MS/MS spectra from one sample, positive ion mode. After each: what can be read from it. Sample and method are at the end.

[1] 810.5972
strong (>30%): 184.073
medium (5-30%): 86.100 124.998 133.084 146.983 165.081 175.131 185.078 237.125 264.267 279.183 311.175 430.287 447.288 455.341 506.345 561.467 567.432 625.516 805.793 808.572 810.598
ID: Assigned ions: 264.267 C18H34N+, 184.073 C5H15NO4P+, 175.131 C9H19O3+. Likely formula C46H84NO8P ([M+H]+, ion C46H85NO8P+). Likely class: Glycerophospholipids. Elutes at 9.7 min.

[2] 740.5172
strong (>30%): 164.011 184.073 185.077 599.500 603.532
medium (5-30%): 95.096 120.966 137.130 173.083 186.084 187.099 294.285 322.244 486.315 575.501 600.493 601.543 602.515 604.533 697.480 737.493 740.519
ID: Losses from the precursor: C2H8NO4P to 599.500. Ion formula probably C41H75NO8P+. A better scan would help confirm this. Elutes at 8.8 min.

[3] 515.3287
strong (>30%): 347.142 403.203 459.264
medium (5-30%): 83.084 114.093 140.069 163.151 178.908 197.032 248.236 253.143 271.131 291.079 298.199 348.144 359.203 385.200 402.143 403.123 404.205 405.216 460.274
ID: Losses from the precursor: C4H8 to 459.264. Likely formula C31H47O4P ([M+H]+, ion C31H48O4P+). Elutes at 9.5 min.
Possible structures for C31H47O4P [M+H]+ (probability): CC(=O)CP(=O)(Oc1ccc(C(C)(C)C)cc1C(C)(C)C)Oc1ccc(C(C)(C)C)cc1C(C)(C)C (in silico), p=0.06; CC(C)(C)c1cc2c(c(C(C)(C)C)c1)OP(=O)(O)Oc1c(cc(C(C)(C)C)cc1C(C)(C)C)CCC2, p=0.06; something else, p=0.88

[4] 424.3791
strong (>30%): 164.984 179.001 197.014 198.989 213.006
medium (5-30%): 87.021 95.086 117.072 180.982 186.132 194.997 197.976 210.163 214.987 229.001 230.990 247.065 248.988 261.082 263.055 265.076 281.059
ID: Ion formula probably C26H50NO3+. Much of the strong signal is not assigned to this ion. Elutes at 9.9 min.

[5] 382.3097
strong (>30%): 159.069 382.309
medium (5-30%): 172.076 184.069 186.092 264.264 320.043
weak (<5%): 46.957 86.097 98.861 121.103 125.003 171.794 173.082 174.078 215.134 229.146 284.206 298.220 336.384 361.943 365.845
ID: The ion is C26H40NO+. A better scan would help confirm this. Elutes at 8.8 min.

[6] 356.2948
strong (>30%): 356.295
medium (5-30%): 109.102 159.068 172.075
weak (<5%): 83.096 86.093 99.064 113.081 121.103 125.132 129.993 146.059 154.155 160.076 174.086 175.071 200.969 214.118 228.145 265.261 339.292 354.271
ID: Peaks explained: 172.075 C11H10NO+, 109.102 C8H13+. Ion formula probably C24H38NO+. Elutes at 8.7 min.

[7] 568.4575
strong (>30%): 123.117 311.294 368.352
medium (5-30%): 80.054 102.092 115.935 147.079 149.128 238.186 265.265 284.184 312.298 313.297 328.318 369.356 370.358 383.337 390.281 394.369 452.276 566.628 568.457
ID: Likely formula C33H61NO6 ([M+H]+, ion C33H62NO6+). Elutes at 8.5 min.
Possible structures for C33H61NO6 [M+H]+ (probability): CCCCCCCCCCCCCCCCCC(=O)OCCN1C(C)(C)CC(OC(=O)CCC(=O)O)CC1(C)C (in silico), p=0.21; something else, p=0.79

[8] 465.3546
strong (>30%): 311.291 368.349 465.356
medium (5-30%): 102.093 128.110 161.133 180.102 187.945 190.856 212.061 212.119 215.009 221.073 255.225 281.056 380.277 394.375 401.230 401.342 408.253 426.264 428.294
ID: Low-mass fragments fit 161.133 C12H17+, 102.093 C5H12NO+. Formula: undetermined. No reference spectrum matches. Elutes at 8.5 min.

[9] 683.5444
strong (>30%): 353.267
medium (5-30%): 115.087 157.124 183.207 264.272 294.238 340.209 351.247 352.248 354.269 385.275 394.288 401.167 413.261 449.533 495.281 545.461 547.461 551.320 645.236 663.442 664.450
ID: The ion is C38H76NaO8+. A better scan would help confirm this. Elutes at 8.3 min.

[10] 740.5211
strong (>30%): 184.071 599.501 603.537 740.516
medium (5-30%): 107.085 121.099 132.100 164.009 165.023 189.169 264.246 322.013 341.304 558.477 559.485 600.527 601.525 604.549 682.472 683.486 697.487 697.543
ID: Losses from the precursor: C2H8NO4P to 599.501. Ion formula probably C41H75NO8P+. Elutes at 9.4 min.

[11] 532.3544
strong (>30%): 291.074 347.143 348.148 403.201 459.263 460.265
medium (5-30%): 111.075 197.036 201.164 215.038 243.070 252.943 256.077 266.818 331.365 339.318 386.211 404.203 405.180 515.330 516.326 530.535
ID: Losses from the precursor: NH3 to 515.330. Ion formula probably C33H46N3O3+. A better scan would help confirm this. Elutes at 9.6 min.

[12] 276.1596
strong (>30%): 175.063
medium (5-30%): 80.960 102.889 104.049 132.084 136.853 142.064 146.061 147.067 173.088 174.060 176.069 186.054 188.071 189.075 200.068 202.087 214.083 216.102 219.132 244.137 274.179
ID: Likely formula C16H21NO3 ([M+H]+, ion C16H22NO3+). Elutes at 9.9 min.
Possible structures for C16H21NO3 [M+H]+ (probability): 3-hydroxy-2-(7-hydroxyheptyl)-1H-quinolin-4-one, OCCCCCCCc1nc2ccccc2c(O)c1O (in silico), p=0.08; CCCC(O)CCCc1nc2ccccc2c(O)c1O (in silico), p=0.04; something else, p=0.88

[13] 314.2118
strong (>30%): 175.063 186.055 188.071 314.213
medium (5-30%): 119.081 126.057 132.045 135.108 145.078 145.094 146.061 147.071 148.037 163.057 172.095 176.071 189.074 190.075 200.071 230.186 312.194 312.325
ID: Likely formula C20H27NO2 ([M+H]+, ion C20H28NO2+). Elutes at 9.9 min.

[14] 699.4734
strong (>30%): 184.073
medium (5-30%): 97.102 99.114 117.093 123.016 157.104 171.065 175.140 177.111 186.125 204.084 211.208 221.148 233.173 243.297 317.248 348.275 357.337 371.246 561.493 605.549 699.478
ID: Ion formula probably C37H68N2O8P+. Elutes at 9.1 min.

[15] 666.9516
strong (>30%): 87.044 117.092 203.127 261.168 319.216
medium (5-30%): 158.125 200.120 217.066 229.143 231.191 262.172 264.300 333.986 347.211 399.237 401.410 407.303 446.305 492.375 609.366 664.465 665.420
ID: Low-mass fragments fit 117.092 C6H13O2+, 87.044 C4H7O2+. Formula: undetermined. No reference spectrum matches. Elutes at 9.6 min.

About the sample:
Source given for the study: Homo sapiens
Instrument: maXis
Study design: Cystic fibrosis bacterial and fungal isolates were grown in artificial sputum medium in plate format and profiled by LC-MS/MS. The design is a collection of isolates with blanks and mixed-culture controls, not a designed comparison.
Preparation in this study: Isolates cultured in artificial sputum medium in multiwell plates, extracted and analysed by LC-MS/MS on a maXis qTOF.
Medium: artificial sputum medium
Material: culture
Study: CF Strains ASM Media
Tags: Cystic Fibrosis, isolates, pathogen
